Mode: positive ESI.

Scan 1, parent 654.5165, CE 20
• 311.2950[9999] <C20H39O2+>
• 133.0862[722]
• 89.0598[481]
Which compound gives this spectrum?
[M+NH4]+ of C34H68O10; probably CCCCCCCCCCCCCCCCCC(=O)OCCOCCOCCOCCOCCOCCOCCOCCO or a near isomer. Likely class: Fatty Acyls.
Chance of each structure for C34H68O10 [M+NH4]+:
CCCCCCCCCCCCCCCCCC(=O)OCCOCCOCCOCCOCCOCCOCCOCCO: 72%
other: 28%

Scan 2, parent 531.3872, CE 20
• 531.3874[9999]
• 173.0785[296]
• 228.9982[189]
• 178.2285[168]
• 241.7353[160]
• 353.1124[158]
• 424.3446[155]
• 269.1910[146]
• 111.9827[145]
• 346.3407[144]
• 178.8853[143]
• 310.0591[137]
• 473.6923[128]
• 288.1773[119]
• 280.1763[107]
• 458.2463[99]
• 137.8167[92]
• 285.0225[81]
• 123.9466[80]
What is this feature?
The ion is C27H56NaO8+. Another ion of the same compound would help confirm this.

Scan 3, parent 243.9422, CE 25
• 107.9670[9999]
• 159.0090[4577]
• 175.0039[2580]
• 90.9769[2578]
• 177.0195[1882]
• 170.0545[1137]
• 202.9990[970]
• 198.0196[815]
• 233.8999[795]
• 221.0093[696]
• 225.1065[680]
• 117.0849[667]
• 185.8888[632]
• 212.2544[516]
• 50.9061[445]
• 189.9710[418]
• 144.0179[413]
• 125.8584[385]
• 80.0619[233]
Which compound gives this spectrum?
Reads as salt cluster ion (C2H2NO7Na4+).

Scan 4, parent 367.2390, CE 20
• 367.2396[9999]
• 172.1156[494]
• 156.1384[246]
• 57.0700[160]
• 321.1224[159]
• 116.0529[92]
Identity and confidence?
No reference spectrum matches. No formula scored well. By mass alone: 156.1384 C9H18NO+, 57.0700 C4H9+.

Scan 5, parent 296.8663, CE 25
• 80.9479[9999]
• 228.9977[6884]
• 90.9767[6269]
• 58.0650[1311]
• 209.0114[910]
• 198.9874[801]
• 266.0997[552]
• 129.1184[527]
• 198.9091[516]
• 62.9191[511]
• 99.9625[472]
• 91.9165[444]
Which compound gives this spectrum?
Reads as inorganic or metal-containing ion.

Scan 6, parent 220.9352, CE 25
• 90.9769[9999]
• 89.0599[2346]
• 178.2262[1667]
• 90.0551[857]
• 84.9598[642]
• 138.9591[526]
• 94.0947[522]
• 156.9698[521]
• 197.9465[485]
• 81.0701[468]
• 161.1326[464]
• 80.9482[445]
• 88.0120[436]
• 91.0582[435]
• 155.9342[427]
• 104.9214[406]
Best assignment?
Reads as inorganic or metal-containing ion. A better scan would help confirm this.

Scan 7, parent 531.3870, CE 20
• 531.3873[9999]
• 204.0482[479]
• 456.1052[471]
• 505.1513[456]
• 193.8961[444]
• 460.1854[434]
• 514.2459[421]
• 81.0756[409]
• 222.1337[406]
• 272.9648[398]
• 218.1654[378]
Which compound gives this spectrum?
The ion is C27H56NaO8+. Another ion of the same compound would help confirm this.

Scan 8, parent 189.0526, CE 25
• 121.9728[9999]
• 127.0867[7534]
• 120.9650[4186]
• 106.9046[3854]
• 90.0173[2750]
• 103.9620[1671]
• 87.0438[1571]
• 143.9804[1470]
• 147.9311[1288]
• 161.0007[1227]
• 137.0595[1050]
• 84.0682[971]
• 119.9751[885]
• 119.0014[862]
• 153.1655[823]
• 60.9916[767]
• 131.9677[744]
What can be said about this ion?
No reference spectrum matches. No formula scored well. By mass alone: 87.0438 C4H7O2+.

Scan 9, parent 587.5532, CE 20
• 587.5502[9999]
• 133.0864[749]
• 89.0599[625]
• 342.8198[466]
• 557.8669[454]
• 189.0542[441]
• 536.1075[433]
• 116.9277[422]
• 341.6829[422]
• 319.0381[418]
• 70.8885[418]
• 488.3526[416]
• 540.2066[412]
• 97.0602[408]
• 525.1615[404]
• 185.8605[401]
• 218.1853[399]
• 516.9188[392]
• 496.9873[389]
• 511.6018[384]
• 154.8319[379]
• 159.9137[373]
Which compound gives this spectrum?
Ion formula probably C36H76O3P+.

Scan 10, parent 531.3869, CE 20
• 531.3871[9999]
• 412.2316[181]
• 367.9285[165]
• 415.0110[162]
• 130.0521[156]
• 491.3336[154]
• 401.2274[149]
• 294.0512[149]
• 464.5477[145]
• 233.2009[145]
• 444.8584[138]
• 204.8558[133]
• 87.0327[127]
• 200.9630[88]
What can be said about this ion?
The ion is C27H56NaO8+. Another ion of the same compound would help confirm this.

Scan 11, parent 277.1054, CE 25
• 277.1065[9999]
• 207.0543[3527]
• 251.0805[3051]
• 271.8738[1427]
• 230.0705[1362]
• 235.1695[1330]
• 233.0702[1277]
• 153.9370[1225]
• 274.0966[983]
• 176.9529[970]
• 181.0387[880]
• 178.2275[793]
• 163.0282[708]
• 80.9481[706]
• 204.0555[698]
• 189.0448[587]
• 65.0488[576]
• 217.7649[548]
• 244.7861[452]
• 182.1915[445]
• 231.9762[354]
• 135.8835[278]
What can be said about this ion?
Reads as inorganic or metal-containing ion. A better scan would help confirm this.

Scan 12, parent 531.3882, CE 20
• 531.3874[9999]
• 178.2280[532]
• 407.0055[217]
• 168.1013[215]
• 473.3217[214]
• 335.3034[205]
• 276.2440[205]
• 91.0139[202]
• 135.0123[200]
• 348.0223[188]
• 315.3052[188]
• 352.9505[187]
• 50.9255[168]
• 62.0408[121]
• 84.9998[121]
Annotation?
The ion is C27H56NaO8+. Another ion of the same compound would help confirm this.

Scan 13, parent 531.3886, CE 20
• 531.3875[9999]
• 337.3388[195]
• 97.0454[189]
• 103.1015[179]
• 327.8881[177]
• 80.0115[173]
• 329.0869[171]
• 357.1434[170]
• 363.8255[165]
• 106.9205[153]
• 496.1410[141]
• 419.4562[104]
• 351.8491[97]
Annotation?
Ion formula probably C27H56NaO8+. Another ion of the same compound would help confirm this.

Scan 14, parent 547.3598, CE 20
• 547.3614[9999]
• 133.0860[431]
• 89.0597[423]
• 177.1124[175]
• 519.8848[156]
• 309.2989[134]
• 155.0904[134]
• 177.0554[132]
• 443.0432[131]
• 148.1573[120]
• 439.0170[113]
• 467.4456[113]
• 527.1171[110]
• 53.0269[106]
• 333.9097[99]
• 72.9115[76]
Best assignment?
Ion formula probably C27H56KO8+. Another ion of the same compound would help confirm this.

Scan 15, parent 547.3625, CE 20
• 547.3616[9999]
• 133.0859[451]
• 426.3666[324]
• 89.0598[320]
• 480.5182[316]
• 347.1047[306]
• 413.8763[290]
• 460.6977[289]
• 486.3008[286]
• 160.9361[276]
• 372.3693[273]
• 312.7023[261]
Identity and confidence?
Ion formula probably C27H56KO8+. Another ion of the same compound would help confirm this.

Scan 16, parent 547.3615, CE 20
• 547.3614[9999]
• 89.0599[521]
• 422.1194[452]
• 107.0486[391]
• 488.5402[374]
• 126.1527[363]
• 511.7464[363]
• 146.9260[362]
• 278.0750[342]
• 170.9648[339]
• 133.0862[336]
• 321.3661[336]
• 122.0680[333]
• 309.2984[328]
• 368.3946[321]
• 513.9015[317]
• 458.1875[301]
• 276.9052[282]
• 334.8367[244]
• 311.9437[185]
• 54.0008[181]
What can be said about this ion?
The ion is C27H56KO8+. Another ion of the same compound would help confirm this.

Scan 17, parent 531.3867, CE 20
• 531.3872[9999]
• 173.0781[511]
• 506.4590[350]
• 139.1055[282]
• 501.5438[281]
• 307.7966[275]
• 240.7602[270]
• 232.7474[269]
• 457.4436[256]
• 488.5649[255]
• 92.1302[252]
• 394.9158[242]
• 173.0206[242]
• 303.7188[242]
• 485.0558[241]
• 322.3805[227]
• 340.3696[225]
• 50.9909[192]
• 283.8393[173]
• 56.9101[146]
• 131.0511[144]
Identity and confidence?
The ion is C27H56NaO8+. Another ion of the same compound would help confirm this.

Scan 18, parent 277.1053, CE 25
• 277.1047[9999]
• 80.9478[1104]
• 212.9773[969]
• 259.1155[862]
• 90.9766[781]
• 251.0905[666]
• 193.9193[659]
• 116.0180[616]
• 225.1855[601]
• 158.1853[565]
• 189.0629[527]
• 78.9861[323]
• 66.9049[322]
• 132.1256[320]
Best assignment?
Reads as inorganic or metal-containing ion. A better scan would help confirm this.

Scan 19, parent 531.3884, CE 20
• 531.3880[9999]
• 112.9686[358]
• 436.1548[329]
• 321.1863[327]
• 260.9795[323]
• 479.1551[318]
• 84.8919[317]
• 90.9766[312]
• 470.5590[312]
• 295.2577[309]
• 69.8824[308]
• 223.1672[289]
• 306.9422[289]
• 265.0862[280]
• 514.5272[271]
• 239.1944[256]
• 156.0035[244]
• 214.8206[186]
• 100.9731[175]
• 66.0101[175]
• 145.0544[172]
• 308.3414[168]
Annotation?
The ion is C27H56NaO8+. Another ion of the same compound would help confirm this.

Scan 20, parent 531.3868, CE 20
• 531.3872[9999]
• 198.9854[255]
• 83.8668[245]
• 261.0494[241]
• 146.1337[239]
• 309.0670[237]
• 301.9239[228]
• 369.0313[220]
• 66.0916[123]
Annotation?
The ion is C27H56NaO8+. Another ion of the same compound would help confirm this.

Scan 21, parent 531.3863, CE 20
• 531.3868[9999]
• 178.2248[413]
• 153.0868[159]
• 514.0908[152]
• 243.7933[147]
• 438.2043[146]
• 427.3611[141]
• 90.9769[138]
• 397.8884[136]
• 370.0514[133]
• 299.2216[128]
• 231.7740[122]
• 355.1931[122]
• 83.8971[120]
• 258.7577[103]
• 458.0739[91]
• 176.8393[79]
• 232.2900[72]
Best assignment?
The ion is C27H56NaO8+. Another ion of the same compound would help confirm this.

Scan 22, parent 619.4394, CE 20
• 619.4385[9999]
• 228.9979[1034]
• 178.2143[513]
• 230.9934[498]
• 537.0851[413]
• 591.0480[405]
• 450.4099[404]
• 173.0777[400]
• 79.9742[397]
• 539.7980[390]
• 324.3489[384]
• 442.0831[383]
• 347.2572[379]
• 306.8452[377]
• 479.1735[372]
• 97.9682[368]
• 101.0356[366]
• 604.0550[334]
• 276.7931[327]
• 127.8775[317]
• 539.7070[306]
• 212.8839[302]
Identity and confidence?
Ion formula probably C31H64NaO10+. Another ion of the same compound would help confirm this.

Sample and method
Species named by the depositors: Homo sapiens
Data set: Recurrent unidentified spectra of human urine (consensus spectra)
